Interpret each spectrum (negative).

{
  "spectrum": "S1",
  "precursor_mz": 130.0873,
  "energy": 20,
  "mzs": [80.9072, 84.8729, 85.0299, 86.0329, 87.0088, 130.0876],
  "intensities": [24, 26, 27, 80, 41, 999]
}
The ion is C6H12NO2-. RT = 6.5 min

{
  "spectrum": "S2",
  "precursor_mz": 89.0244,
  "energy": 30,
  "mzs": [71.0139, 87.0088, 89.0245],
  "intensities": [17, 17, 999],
  "assignment": ["C3H3O2- (loss of H2O)", "", "C3H5O3- precursor"]
}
C3H5O3-; most likely C3H6O3 as [M-H]-. No structure assigned. This scan alone may not settle the call. RT = 6.5 min.
Possible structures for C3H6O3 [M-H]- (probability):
- Dihydroxyacetone, O=C(CO)CO 0.37
- 1,1-dihydroxypropan-2-one, CC(=O)C(O)O 0.06
- Lactic acid, CC(O)C(=O)O 0.05
- something else 0.52

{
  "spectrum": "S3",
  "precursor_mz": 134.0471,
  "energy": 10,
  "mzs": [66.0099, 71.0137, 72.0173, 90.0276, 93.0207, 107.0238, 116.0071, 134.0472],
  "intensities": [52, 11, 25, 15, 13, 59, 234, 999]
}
The ion is C5H4N5-. The spectrum may be mixed. RT = 6.5 min

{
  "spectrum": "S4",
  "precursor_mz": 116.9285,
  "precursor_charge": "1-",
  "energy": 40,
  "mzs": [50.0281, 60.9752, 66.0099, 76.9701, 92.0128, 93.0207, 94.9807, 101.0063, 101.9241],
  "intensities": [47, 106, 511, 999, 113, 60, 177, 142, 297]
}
Reads as inorganic or metal-containing ion. RT = 6.5 min

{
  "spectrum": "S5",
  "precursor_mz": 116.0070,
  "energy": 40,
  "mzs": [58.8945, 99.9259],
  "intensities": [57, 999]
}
The ion is C4H3O4-. What was isolated is the M+1 isotope of that ion. The spectrum may be mixed. RT = 6.6 min

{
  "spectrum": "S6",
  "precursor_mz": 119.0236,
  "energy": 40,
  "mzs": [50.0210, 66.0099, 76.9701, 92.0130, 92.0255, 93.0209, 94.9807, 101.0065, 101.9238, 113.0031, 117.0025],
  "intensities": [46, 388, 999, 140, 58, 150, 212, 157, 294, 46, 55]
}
No confident formula. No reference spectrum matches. The spectrum may be mixed. RT = 6.6 min

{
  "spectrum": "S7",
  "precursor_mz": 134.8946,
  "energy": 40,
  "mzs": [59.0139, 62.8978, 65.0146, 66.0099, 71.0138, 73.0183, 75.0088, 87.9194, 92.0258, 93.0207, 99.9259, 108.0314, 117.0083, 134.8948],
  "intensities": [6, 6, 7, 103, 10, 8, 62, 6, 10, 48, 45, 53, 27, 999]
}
No confident formula. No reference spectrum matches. RT = 6.6 min

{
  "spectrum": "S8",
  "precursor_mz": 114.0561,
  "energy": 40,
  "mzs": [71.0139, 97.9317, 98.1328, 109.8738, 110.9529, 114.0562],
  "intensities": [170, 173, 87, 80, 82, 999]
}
C5H8NO2-; most likely C5H9NO2 as [M-H]-. No structure assigned. RT = 6.7 min

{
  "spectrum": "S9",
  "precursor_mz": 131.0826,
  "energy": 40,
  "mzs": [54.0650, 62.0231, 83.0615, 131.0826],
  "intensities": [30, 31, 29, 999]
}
The ion is C5H11N2O2-. RT = 6.7 min

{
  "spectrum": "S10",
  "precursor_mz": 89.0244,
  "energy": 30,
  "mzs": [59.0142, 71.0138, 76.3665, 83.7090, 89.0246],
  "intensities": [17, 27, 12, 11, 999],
  "assignment": ["C2H3O2- (loss of CH2O)", "C3H3O2- (loss of H2O)", "", "", "C3H5O3- precursor"]
}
Tentatively Glyceraldehyde, O=CC(O)CO or a related isomer (C3H6O3, [M-H]-). RT = 6.8 min.
Possible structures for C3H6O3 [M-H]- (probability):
- Lactic acid, CC(O)C(=O)O 0.30
- Glyceraldehyde, O=CC(O)CO 0.23
- something else 0.47

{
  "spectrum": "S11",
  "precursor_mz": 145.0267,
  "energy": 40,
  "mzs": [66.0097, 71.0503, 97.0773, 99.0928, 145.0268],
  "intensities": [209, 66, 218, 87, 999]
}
The ion is C5HN6-. This scan alone may not settle the call. The spectrum may be mixed. RT = 6.8 min

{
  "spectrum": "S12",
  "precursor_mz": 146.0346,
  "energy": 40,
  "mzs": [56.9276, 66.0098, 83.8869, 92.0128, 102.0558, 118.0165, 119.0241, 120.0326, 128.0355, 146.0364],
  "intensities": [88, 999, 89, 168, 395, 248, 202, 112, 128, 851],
  "assignment": ["", "", "", "", "", "", "", "C6H4N2O-•", "", "C7H4N3O- precursor"]
}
Ion formula probably C7H4N3O-. The spectrum may be mixed. RT = 6.8 min

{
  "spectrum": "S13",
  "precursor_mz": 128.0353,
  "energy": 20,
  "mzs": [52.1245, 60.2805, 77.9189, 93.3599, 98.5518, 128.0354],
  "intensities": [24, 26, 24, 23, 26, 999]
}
The ion is C5H6NO3-. This scan alone may not settle the call. RT = 6.8 min

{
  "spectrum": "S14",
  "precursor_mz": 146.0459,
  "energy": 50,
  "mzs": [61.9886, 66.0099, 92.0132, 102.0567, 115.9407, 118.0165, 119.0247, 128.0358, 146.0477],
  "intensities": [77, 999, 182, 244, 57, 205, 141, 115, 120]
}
The ion is C5H8NO4-. The spectrum may be mixed. RT = 6.8 min

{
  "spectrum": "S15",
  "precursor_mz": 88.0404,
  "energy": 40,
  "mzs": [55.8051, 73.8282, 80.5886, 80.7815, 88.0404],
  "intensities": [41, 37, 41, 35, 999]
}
The ion is C3H6NO2-. Possibly formed in the source. RT = 6.8 min

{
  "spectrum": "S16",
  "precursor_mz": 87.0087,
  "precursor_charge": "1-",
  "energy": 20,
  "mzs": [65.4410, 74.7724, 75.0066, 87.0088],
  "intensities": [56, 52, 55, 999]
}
Ion formula probably C3H3O3-. Another ion of the same compound would help confirm this. RT = 6.9 min

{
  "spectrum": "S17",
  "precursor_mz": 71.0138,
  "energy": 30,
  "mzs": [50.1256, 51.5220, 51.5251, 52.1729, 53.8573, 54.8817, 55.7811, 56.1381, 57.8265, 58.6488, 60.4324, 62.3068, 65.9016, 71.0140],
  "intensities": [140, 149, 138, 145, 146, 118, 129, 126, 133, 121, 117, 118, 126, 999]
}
Ion formula probably C3H3O2-. This scan alone may not settle the call. Much of the strong signal is not assigned to this ion. RT = 6.9 min

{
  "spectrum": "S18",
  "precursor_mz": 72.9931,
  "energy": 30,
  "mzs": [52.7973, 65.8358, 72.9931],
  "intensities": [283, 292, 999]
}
The ion is C2HO3-. Another ion of the same compound would help confirm this. The spectrum may be mixed. RT = 6.9 min

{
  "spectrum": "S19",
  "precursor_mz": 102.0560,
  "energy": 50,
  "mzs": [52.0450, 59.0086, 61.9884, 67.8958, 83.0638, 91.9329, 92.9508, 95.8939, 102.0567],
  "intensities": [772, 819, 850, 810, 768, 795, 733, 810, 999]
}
Ion formula probably C4H8NO2-. Much of the strong signal is not assigned to this ion. The spectrum may be mixed. RT = 6.9 min

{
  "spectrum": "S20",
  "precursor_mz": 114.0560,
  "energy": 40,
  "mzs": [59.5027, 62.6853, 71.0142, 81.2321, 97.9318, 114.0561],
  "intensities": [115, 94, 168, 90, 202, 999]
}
C5H8NO2-; most likely C5H9NO2 as [M-H]-. No structure assigned. RT = 6.9 min

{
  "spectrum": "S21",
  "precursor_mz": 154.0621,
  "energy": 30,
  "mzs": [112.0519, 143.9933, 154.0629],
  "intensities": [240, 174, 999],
  "assignment": ["C4H6N3O- (loss of C2H2O)", "", "C6H8N3O2- precursor"]
}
The ion is C6H8N3O2-. This scan alone may not settle the call. RT = 6.9 min

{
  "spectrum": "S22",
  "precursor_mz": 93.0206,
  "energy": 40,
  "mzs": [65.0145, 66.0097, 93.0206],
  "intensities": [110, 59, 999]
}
C3HN4-; most likely C3H2N4 as [M-H]-. No structure assigned. RT = 6.9 min

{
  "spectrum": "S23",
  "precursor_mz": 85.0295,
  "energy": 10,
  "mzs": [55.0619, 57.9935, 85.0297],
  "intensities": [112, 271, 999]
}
The ion is C4H5O2-. This scan alone may not settle the call. The spectrum may be mixed. RT = 7.0 min

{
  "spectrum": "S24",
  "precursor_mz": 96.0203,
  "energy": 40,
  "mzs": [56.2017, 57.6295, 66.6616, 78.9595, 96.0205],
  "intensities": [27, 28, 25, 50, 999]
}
Ion formula probably C3H2N3O-. This scan alone may not settle the call. RT = 7.0 min

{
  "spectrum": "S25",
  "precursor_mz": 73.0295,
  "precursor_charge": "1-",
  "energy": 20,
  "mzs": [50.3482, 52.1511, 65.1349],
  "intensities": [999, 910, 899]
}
The ion is C3H5O2-. Possibly formed in the source. Much of the strong signal is not assigned to this ion. RT = 7.0 min

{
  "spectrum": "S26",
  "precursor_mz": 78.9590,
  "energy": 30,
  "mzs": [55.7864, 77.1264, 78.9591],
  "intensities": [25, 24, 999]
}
Ion formula probably O3P-. Possibly formed in the source. RT = 7.0 min

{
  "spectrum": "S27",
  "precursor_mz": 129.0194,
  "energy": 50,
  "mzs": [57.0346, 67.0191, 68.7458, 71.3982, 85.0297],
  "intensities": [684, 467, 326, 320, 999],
  "assignment": ["C3H5O- (loss of C2O3)", "C4H3O- (loss of CH2O3)", "", "", "C4H5O2- (loss of CO2)"]
}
The ion is C5H5O4-. RT = 7.1 min

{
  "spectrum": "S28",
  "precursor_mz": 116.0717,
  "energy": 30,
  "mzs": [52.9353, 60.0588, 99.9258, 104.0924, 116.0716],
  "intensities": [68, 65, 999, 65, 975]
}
Ion formula probably C5H10NO2-. RT = 7.1 min

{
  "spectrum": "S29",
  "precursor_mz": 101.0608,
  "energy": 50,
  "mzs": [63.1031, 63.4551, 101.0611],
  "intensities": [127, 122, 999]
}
Ion formula probably C5H9O2-. This scan alone may not settle the call. RT = 7.1 min

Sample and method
Instrument: Thermo Orbitrap Exploris 120
Run type: pooled QC
Run details: material: Colon; chromatography: HILIC; Premier ZHILIC column (2.1 × 100 mm, 1.7 μm)
Title: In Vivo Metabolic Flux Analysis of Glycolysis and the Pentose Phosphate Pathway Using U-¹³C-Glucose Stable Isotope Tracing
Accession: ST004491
